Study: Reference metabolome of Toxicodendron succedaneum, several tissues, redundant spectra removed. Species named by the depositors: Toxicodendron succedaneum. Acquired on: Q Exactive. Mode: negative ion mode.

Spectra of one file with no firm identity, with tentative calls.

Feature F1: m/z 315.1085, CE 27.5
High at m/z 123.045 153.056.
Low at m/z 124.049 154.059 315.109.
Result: Tentatively Cimidahurinine, OCCc1ccc(O)c(OC2OC(CO)C(O)C(O)C2O)c1 or a related isomer (C14H20O8, [M-H]-). Class: Organooxygen compounds.
Annotated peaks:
315.109 C14H19O8- precursor
153.056 C8H9O3-
123.045 C7H7O2-
Chance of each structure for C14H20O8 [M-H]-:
2-Hydroxy-4-(2-hydroxyethyl)phenyl-beta-D-glucopyranoside, OCCc1ccc(OC2OC(CO)C(O)C(O)C2O)c(O)c1 (10%)
Cimidahurinine, OCCc1ccc(O)c(OC2OC(CO)C(O)C(O)C2O)c1 (5%)
none of these (85%)

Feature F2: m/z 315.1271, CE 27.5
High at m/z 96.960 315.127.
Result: Ion C15H23O5S-, likely [M-H]- of C15H24O5S; structure open.
Annotated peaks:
315.127 C15H23O5S- precursor
96.960 HO4S-

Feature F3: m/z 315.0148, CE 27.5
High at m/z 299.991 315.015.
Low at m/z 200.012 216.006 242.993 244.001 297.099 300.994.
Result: Tentatively 3-O-methylellagic acid, COc1c(O)cc2c(=O)oc3c(O)c(O)cc4c(=O)oc1c2c34 or a related isomer (C15H8O8, [M-H]-).
Chance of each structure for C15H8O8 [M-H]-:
3-O-methylellagic acid, COc1c(O)cc2c(=O)oc3c(O)c(O)cc4c(=O)oc1c2c34 (28%)
COc1cc2c(=O)oc3c(O)c(O)cc4c(=O)oc(c1O)c2c34 (11%)
COc1c(O)cc2oc(=O)c3cc(O)c(O)c4oc(=O)c1c2c43 (in silico) (7%)
none of these (54%)

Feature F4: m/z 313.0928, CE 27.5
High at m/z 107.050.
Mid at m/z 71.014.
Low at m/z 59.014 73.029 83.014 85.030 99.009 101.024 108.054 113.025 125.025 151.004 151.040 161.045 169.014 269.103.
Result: Tentatively O=C(O)Cc1ccc(OC2OC(CO)C(O)C(O)C2O)cc1 or a related isomer (C14H18O8, [M-H]-). Class: Organooxygen compounds.
Annotated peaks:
169.014 C7H5O5-
161.045 C6H9O5-
151.040 C8H7O3-
125.025 C6H5O3-
113.025 C5H5O3-
107.050 C7H7O-
101.024 C4H5O3-
85.030 C4H5O2-
73.029 C3H5O2-
71.014 C3H3O2-
Chance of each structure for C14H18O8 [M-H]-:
O=C(O)Cc1ccc(OC2OC(CO)C(O)C(O)C2O)cc1 (26%)
none of these (74%)

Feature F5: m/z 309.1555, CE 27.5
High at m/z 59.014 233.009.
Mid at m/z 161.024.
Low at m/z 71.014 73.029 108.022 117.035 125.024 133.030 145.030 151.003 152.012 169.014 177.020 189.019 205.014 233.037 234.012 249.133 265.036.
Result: Ion C13H25O8-, likely [M-H]- of C13H26O8; structure open.
Annotated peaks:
161.024 C9H5O3-
145.030 C9H5O2-
125.024 C6H5O3-
59.014 C2H3O2-

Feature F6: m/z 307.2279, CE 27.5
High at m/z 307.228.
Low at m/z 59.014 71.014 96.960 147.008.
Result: Ion C19H31O3-, likely [M-H]- of C19H32O3; structure open.
Annotated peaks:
307.228 C19H31O3- precursor
71.014 C3H3O2-
59.014 C2H3O2-

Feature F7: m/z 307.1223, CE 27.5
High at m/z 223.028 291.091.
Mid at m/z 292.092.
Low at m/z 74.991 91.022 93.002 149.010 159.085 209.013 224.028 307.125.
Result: Candidate ion formulas, none certain: C13H23O6S- 0.84; C16H20ClN2O2- 0.15. If right, neutral C13H24O6S, [M-H]-. Under C13H23O6S-: peaks explained: 291.091 C12H19O6S-, 223.028 C7H11O6S-, 159.085 C8H15OS-, 74.991 C2H3OS-. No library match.

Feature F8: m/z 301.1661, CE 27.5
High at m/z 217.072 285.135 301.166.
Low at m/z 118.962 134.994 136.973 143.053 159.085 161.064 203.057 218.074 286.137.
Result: Candidate ion formulas, none certain: C15H25O6- 0.82. If right, neutral C15H26O6, [M-H]-. Under C15H25O6-: main product ions: 285.135 C14H21O6-, 217.072 C9H13O6-, 203.057 C8H11O6-, 134.994 C3H3O6-. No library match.

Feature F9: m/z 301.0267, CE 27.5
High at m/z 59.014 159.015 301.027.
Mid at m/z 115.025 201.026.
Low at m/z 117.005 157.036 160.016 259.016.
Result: Low-mass fragments fit 59.014 C2H3O2-. Candidate ion formulas, none certain: C7H14N2O7PS- 0.20. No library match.

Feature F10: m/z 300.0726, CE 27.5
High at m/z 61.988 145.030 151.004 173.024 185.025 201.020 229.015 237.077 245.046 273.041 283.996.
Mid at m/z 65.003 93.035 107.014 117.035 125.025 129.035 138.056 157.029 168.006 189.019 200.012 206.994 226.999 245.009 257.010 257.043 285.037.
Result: Ion formula probably C12H14NO8-.
Annotated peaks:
168.006 C7H4O5-•
145.030 C9H5O2-
138.056 C7H8NO2-
129.035 C9H5O-
125.025 C6H5O3-
117.035 C8H5O-
93.035 C6H5O-
65.003 C4HO-

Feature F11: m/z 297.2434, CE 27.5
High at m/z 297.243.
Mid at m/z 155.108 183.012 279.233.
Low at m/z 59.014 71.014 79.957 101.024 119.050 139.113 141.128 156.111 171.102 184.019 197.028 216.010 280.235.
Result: [M-H]- of C18H34O3; best candidate, uncertain: FA 18:1+1O, CCCCCCCCC1OC1CCCCCCCC(=O)O. Class: Fatty Acyls.
Annotated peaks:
297.243 C18H33O3- precursor
279.233 C18H31O2- (H2O lost)
171.102 C9H15O3-
155.108 C9H15O2-
141.128 C9H17O-
119.050 C8H7O-
71.014 C3H3O2-
59.014 C2H3O2-
Chance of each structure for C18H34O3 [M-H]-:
FA 18:1+1O, CCCCCCCCC1OC1CCCCCCCC(=O)O (63%)
8-(4-heptyloxetan-2-yl)octanoic acid, CCCCCCCC1CC(CCCCCCCC(=O)O)O1 (8%)
none of these (29%)

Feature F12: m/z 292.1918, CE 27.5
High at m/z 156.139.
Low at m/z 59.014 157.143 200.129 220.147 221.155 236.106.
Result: Likely Nonivamide, CCCCCCCCC(=O)NCc1ccc(O)c(OC)c1 (C17H27NO3, [M-H]-). Class: Phenols.
Annotated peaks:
221.155 C14H21O2- (C3H5NO lost)
200.129 C10H18NO3- (C7H8 lost)
156.139 C9H18NO- (*NC(=O)CCCCCCCC)
Chance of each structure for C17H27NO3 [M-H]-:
Nonivamide, CCCCCCCCC(=O)NCc1ccc(O)c(OC)c1 (74%)
Nordihydrocapsaicin, COc1cc(CNC(=O)CCCCCC(C)C)ccc1O (16%)
none of these (10%)

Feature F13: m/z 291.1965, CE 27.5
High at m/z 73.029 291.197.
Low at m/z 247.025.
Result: Ion C18H27O3-, likely [M-H]- of C18H28O3; structure open.
Annotated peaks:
291.197 C18H27O3- precursor
73.029 C3H5O2-

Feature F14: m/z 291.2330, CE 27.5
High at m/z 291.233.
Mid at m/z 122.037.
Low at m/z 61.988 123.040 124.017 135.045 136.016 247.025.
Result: [M-H]- of C19H32O2; probably 3-tridecylbenzene-1,2-diol, CCCCCCCCCCCCCc1cccc(O)c1O or a near isomer. Class: Phenols.
Annotated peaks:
291.233 C19H31O2- precursor
122.037 C7H6O2-•
Chance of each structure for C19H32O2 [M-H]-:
3-tridecylbenzene-1,2-diol, CCCCCCCCCCCCCc1cccc(O)c1O (72%)
none of these (28%)

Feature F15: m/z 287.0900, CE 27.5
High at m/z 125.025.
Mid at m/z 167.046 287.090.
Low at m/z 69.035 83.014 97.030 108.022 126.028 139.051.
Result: Low-mass fragments fit 139.051 C6H7N2O2-, 125.025 C6H5O3-. Candidate ion formulas, none certain: C12H11N6O3- 0.35. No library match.

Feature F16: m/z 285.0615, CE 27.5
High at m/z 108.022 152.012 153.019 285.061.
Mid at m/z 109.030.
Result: Tentatively O=C(O)c1cc(OC2OCC(O)C(O)C2O)ccc1O or a related isomer (C12H14O8, [M-H]-). Class: Organooxygen compounds.
Annotated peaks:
285.061 C12H13O8- precursor
153.019 C7H5O4-
152.012 C7H4O4-•
109.030 C6H5O2-
108.022 C6H4O2-•
Chance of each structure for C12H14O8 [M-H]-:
O=C(O)c1cc(OC2OCC(O)C(O)C2O)ccc1O (41%)
2,3-dihydroxybenzoic acid, O=C(O)c1cccc(OC2OCC(O)C(O)C2O)c1O (4%)
none of these (55%)

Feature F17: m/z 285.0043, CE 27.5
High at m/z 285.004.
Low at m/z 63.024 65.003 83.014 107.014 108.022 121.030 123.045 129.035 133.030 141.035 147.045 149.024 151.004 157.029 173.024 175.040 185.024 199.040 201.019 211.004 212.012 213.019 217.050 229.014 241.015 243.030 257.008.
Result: Ion formula C14H5O7-; adduct and structure open.

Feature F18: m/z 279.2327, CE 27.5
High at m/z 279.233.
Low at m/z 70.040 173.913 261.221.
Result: Ion C18H31O2-, likely [M-H]- of C18H32O2; structure open.

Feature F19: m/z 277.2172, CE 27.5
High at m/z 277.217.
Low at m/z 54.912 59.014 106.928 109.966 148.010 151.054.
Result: Ion C18H29O2-, likely [M-H]- of C18H30O2; structure open.
